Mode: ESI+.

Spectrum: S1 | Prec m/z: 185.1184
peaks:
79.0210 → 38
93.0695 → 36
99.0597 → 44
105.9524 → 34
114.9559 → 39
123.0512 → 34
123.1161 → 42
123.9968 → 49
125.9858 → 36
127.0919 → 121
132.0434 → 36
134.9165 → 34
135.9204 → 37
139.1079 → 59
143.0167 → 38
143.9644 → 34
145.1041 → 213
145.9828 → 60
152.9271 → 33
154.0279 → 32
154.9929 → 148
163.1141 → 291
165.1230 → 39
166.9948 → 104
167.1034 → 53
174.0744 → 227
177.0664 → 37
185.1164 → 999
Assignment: Tentative composition C10H17O3+. This spectrum alone may not be enough to confirm it. It comes off at 276 s.

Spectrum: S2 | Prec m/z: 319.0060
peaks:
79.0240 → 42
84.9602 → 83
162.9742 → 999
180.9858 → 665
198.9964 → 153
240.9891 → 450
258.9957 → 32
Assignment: Reads as inorganic or metal-containing ion. It comes off at 250 s.

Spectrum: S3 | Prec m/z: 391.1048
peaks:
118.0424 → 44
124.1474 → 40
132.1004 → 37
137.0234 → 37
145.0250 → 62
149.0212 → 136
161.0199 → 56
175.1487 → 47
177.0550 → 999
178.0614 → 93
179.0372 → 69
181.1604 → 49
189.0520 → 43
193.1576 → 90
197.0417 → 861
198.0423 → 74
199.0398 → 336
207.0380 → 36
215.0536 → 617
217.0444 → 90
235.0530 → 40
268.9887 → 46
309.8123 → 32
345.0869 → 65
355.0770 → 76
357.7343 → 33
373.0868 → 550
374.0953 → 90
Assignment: Tentatively 3-O-Feruloylquinic acid, COc1cc(C=CC(=O)OC2CC(O)(C(=O)O)CC(O)C2O)ccc1O or a related isomer (C17H20O9, [M+Na]+). It comes off at 225 s.
Peak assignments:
145.0250 C7H6NaO2+
149.0212 C6H6NaO3+
175.1487 C13H19+
177.0550 C10H9O3+
189.0520 C9H10NaO3+
197.0417 C7H10NaO5+
199.0398 C12H7O3+
215.0536 C7H12NaO6+

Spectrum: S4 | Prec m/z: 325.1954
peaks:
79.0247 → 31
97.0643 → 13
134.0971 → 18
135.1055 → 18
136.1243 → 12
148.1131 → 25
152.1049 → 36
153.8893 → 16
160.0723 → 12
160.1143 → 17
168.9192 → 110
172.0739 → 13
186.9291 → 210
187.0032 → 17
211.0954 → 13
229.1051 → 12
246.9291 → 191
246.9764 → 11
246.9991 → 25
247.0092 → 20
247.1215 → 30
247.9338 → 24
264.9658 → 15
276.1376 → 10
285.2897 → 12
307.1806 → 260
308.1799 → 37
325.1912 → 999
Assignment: Composition C20H25N2O2+; not identified further. It comes off at 76 s.

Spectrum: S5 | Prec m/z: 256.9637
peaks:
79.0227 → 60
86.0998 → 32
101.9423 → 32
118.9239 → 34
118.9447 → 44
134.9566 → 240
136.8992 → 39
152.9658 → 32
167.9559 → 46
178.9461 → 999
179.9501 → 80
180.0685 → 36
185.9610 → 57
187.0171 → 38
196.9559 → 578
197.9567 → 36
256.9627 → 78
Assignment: Reads as inorganic or metal-containing ion. It comes off at 210 s.

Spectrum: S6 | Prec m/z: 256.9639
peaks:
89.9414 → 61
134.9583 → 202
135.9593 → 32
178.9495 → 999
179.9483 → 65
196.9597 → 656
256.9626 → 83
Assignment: Reads as inorganic or metal-containing ion. It comes off at 67 s.

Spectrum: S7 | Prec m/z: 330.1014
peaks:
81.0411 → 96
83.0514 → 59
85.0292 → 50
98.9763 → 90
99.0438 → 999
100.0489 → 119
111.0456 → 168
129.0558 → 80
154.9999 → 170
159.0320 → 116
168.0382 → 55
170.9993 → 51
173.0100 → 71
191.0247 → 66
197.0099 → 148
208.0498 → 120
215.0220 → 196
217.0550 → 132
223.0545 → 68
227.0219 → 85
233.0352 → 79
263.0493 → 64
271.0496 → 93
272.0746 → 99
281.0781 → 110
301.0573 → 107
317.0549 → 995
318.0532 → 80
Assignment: Low-mass fragments fit 111.0456 C6H7O2+, 85.0292 C4H5O2+. It comes off at 268 s.

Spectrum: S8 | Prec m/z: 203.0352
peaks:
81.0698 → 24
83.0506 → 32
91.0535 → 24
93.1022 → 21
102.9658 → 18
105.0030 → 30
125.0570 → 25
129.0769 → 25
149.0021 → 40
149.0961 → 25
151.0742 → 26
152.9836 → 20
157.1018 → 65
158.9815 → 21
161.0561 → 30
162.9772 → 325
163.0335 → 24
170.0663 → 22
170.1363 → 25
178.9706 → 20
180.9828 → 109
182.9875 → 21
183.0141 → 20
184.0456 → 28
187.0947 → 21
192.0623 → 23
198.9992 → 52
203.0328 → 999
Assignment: Neutral losses: 3 H2O to 149.0021. It comes off at 199 s.

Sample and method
Instrument: Maxis II HD Bruker q-TOF
This injection: material: NIH natural products library plate 15; method: filtering window 2 Da
Title: Filtering window from 0.5 to 10 Da - NIH natural products plate 15
Keywords: Spectral libraries, Filtering windows, NIH
